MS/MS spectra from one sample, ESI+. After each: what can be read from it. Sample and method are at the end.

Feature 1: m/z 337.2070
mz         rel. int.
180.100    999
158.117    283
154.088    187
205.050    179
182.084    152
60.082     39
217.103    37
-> Tentative composition C16H30N2NaO4+. Confidence 0.68. Eluted at 4.2 min.

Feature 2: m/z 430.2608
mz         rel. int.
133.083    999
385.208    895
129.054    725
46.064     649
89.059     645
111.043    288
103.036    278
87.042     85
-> Small ions: 89.059 C4H9O2+, 87.042 C4H7O2+, 46.064 C2H8N+. Eluted at 4.2 min.

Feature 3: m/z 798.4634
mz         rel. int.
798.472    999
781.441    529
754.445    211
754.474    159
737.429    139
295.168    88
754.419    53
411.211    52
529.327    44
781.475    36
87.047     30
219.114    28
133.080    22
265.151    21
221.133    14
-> Mass differences fit NH3 to 781.441, CO2 to 754.474. Eluted at 4.3 min.

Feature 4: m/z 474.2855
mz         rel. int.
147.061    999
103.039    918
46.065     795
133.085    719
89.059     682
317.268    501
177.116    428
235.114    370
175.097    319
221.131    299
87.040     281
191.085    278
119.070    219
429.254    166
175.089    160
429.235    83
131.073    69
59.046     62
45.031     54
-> Ion formula C20H44NO11+; adduct and structure open. Confidence 0.99. Eluted at 4.2 min.

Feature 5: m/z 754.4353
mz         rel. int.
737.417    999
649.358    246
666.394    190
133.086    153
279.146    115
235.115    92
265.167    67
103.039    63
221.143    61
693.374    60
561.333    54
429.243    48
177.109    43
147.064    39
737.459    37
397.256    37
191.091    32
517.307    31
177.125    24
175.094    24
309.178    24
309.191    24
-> Candidate ion formulas, none certain: C41H66NNaO8P+ 0.15. Eluted at 4.2 min.

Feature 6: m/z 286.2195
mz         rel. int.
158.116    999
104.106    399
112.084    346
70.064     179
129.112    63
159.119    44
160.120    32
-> Small ions: 104.106 C5H14NO+, 70.064 C4H8N+. Eluted at 4.2 min.

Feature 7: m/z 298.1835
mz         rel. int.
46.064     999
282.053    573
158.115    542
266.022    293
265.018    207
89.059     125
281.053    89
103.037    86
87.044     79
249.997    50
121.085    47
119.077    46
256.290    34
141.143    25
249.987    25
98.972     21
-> Small ions: 89.059 C4H9O2+, 87.044 C4H7O2+, 46.064 C2H8N+. Eluted at 4.2 min.

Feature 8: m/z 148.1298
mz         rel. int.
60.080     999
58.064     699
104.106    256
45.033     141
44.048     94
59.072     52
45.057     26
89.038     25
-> Small ions: 104.106 C5H14NO+, 44.048 C2H6N+. Eluted at 4.3 min.

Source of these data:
Study design: Metabolites in vinegar were profiled by UPLC-QTOF-MS.
Preparation in this study: UPLC-QTOF-MS of vinegar, positive mode.
Run details: run type: pooled QC; method: positive mode UPLC-QTOF
Data set: Analysis of metabolites in vinegar using UPLC-Qtof-MS
Accession: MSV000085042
